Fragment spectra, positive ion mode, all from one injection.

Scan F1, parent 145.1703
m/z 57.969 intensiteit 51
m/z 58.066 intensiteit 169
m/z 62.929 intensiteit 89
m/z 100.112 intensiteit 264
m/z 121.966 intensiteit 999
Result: Ion formula probably C8H21N2+. Some main peaks are unassigned, so the spectrum may be mixed. The spectrum may be mixed. Observed at 10.2 min. CE 30.

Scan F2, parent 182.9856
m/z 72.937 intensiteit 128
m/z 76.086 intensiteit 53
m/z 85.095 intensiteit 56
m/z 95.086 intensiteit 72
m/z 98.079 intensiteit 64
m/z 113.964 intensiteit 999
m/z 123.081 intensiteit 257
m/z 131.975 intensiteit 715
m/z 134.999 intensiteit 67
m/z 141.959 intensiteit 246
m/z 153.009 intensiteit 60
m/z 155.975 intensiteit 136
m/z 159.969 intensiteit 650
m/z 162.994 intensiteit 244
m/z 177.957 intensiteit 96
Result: Likely inorganic or metal-containing ion. (p = 0.80). Observed at 10.2 min. CE 30.

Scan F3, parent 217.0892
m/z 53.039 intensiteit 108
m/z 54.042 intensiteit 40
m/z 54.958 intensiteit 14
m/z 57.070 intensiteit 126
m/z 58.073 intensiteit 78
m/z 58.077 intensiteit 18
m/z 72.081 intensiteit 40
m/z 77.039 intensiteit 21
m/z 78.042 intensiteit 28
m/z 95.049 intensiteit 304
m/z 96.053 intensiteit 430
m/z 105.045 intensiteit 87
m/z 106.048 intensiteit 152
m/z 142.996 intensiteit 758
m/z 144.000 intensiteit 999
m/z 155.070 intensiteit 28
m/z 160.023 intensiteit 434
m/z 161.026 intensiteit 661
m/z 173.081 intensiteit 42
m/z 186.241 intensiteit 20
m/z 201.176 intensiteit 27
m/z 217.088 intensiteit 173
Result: Likely magnesium adduct ion: MgC4H16N3O4Na+. (p = 0.55). Observed at 10.2 min. CE 30.

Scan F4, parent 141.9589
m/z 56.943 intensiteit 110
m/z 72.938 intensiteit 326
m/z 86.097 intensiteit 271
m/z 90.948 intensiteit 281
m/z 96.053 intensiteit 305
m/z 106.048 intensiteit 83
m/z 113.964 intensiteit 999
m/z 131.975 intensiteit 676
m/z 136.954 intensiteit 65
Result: Likely inorganic or metal-containing ion. (p = 0.80). Observed at 10.2 min. CE 30.

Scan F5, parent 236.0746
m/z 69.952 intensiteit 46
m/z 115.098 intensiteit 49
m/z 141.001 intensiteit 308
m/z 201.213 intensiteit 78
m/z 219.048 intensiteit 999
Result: Likely Diphenylsulfone, O=S(=O)(c1ccccc1)c1ccccc1 (C12H10O2S, [M+NH4]+). A better scan would help confirm this. (p = 0.89). Observed at 10.2 min. CE 30.
Chance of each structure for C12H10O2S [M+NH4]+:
Diphenylsulfone, O=S(=O)(c1ccccc1)c1ccccc1, p=89%
none of these, p=11%
Assigned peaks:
219.048 C12H11O2S+ (NH3 lost)
141.001 C6H5O2S+ from *S(=O)(=O)c1ccccc1

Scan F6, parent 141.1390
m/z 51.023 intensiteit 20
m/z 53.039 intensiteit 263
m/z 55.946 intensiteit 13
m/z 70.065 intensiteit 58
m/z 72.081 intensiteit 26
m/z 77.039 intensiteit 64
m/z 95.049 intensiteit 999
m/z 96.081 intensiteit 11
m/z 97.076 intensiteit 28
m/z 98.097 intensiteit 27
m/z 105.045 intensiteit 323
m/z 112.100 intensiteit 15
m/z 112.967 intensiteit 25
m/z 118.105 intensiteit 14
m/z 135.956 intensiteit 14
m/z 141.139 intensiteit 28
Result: C8H17N2+; most likely C8H16N2 as [M+H]+. No structure assigned. Some main peaks are unassigned, so the spectrum may be mixed. The spectrum may be mixed. Observed at 10.2 min. CE 30.

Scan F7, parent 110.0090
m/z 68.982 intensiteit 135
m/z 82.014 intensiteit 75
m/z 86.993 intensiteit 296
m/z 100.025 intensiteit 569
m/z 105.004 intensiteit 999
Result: Likely magnesium adduct ion: MgC3H4NO2+. (p = 0.96). Observed at 10.2 min. CE 30.

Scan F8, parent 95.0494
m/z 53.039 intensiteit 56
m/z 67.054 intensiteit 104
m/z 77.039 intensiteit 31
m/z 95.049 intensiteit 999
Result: C6H7O+; most likely C6H6O as [M+H]+. No structure assigned. (p = 0.88). Observed at 10.2 min. CE 30.
Chance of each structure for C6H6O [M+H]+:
Phenol, Oc1ccccc1, p=43%
none of these, p=57%
Assigned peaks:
95.049 C6H7O+ (precursor)
77.039 C6H5+ (H2O lost)
67.054 C5H7+ (CO lost)
53.039 C4H5+ (C2H2O lost)

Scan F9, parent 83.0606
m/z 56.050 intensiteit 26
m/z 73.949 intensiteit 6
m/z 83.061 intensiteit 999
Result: C4H7N2+; most likely C4H6N2 as [M+H]+. No structure assigned. A better scan would help confirm this. (p = 0.80). Observed at 10.2 min. CE 30.
Chance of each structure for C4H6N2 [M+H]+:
Fomepizole, Cc1cn[nH]c1, p=37%
1-Methylimidazole, Cn1ccnc1, p=14%
4-methylimidazole, Cc1cnc[nH]1, p=5%
none of these, p=44%
Assigned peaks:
83.061 C4H7N2+ (precursor)
56.050 C3H6N+ (HCN lost)

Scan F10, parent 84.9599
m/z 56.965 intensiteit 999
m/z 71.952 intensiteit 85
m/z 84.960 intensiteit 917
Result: Likely inorganic or metal-containing ion. A better scan would help confirm this. (p = 0.78). Observed at 10.2 min. CE 30.

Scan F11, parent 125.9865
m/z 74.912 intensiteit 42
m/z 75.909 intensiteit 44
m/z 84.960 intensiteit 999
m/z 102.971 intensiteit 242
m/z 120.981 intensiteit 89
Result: Likely calcium adduct ion: CaC3H4NO2+. (p = 0.65). Observed at 10.2 min. CE 30.

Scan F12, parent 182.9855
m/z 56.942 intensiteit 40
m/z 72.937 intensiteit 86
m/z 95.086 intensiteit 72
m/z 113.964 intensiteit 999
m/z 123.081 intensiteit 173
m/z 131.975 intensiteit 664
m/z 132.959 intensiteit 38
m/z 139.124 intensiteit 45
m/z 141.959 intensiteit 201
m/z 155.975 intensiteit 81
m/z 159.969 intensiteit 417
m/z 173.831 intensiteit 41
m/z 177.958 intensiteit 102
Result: Likely inorganic or metal-containing ion. (p = 0.80). Observed at 10.2 min. CE 30.

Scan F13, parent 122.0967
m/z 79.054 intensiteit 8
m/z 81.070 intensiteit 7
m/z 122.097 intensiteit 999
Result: The ion is C8H12N+. A better scan would help confirm this. (p = 0.97). Observed at 10.3 min. CE 30.
Assigned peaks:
122.097 C8H12N+ (precursor)
81.070 C6H9+ (C2H3N lost)
79.054 C6H7+ (C2H5N lost)

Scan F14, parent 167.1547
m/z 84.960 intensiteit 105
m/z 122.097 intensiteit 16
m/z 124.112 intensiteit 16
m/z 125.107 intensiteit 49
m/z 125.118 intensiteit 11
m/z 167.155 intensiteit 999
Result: Ion formula probably C10H19N2+. Observed at 10.3 min. CE 30.

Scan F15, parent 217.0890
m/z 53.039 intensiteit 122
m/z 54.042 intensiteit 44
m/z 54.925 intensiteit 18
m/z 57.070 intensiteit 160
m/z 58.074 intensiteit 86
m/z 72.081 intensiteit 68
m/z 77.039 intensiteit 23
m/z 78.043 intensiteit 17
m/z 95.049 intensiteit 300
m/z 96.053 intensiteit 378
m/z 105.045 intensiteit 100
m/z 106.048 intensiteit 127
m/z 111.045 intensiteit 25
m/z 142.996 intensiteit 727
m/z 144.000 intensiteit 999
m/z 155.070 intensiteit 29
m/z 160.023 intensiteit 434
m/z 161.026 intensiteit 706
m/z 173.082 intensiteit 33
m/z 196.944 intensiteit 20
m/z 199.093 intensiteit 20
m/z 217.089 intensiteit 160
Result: Likely magnesium adduct ion: MgC4H16N3O4Na+. (p = 0.55). Observed at 10.3 min. CE 30.

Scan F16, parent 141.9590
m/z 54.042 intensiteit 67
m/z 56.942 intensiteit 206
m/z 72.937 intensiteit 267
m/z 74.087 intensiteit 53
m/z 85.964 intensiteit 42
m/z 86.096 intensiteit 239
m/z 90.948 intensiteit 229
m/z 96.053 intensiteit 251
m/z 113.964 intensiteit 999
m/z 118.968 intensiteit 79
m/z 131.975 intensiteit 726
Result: Likely inorganic or metal-containing ion. (p = 0.80). Observed at 10.3 min. CE 30.

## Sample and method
Organism: Homo sapiens
Mass spectrometer: Thermo Q Exactive Plus Orbitrap
Study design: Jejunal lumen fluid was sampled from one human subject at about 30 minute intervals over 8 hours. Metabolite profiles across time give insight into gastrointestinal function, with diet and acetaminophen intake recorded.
Run details: time: time point 16; method: HILIC, positive mode; material: jejunum lumen supernatant; factor: Time point 16
Data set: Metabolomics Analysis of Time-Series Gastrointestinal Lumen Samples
